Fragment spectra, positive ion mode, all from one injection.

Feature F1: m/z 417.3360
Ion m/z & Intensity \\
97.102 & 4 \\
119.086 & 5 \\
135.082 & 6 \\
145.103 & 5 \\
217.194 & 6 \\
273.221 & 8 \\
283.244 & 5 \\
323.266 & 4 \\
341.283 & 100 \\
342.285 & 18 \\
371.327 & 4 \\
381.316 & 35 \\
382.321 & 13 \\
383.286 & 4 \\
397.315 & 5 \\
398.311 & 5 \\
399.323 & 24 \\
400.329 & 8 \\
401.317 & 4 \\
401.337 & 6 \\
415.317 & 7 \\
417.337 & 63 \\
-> C27H45O3+; most likely C27H44O3 as [M+H]+. No structure assigned. This scan alone may not settle the call. Confidence 0.82. Observed at 442 s.
Candidates for C27H44O3 [M+H]+, with the chance of each: Calcitriol, C=C1C(=CC=C2CCCC3(C)C2CCC3C(C)CCCC(C)(C)O)CC(O)CC1O, p=0.29; Secalciferol, C=C1CCC(O)CC1=CC=C1CCCC2(C)C1CCC2C(C)CCC(O)C(C)(C)O, p=0.20; Tacalcitol, C=C1C(=CC=C2CCCC3(C)C2CCC3C(C)CCC(O)C(C)C)CC(O)CC1O, p=0.09; C=CCOC(=O)CCC(C)C1CCC2C3CCC4CC(O)CCC4(C)C3CCC12C, p=0.04; something else, p=0.38
Peak assignments: m/z 97.102 C7H13+; m/z 119.086 C9H11+; m/z 217.194 C16H25+; m/z 273.221 C19H29O+; m/z 341.283 C24H37O+ (loss of C3H8O2); m/z 381.316 C27H41O+ (loss of 2 H2O); m/z 417.337 C27H45O3+ (precursor)

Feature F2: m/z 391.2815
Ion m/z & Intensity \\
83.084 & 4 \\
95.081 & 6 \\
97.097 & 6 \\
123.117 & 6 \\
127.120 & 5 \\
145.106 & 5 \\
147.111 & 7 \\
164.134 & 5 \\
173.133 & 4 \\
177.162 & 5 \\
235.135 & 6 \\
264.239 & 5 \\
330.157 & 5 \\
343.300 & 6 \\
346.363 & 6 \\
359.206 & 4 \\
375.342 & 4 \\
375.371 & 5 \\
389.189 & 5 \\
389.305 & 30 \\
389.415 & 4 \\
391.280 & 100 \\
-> Fragments with one fitting formula: 173.133 C13H17+, 123.117 C9H15+. Observed at 442 s.

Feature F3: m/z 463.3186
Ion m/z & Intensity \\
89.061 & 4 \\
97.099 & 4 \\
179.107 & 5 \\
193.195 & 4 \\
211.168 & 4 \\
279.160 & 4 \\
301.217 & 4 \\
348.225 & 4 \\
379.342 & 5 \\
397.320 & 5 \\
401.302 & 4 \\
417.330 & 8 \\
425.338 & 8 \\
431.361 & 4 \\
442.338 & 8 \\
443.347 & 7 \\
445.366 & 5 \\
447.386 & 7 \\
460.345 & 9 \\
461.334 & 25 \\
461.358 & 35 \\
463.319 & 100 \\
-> Ion formula probably C29H44NaO3+. This ion alone may not settle the call. Observed at 440 s.

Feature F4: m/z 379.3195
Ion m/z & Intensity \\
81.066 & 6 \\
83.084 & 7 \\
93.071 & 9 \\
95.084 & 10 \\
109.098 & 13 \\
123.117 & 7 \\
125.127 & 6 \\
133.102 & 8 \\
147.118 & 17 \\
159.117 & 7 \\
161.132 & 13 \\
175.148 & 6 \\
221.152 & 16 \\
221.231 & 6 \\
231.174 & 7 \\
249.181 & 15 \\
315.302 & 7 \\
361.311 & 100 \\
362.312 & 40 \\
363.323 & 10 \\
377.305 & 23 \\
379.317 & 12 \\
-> Ion formula probably C24H43O3+. Observed at 446 s.

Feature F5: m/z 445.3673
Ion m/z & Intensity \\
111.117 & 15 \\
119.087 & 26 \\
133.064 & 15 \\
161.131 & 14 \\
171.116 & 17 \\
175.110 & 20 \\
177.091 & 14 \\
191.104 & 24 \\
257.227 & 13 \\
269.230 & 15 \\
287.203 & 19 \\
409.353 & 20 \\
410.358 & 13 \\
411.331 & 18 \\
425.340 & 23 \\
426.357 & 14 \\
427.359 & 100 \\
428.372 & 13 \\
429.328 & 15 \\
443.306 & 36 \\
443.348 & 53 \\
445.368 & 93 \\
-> The ion is C29H49O3+. Observed at 441 s.

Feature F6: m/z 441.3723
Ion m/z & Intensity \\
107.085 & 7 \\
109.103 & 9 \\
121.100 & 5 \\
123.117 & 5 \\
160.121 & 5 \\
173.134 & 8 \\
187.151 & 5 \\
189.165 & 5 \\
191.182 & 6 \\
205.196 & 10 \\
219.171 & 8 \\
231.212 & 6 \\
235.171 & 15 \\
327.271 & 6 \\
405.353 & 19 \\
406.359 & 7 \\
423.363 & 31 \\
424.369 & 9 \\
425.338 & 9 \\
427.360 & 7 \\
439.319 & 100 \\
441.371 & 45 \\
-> C30H49O2+; most likely C30H48O2 as [M+H]+. No structure assigned. Observed at 443 s.

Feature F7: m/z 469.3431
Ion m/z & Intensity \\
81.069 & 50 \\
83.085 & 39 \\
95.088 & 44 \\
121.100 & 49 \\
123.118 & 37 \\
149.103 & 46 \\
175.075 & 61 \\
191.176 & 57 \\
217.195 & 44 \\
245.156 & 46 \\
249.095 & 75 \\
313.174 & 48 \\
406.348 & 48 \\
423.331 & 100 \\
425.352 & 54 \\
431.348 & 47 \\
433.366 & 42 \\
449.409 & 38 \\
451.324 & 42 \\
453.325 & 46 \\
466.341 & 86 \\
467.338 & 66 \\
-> Mass differences fit HCl to 433.366, CO2 to 425.352. Fragments with one fitting formula: 83.085 C6H11+. Observed at 448 s.

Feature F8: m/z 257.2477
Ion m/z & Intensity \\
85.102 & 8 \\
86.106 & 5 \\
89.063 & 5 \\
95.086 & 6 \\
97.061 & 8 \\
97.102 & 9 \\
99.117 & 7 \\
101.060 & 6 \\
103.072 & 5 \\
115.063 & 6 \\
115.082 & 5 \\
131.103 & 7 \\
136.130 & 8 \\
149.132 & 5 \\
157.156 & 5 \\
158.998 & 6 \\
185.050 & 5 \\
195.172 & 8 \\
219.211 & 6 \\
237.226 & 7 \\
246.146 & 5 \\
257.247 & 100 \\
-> Ion formula probably C16H33O2+. Observed at 446 s.
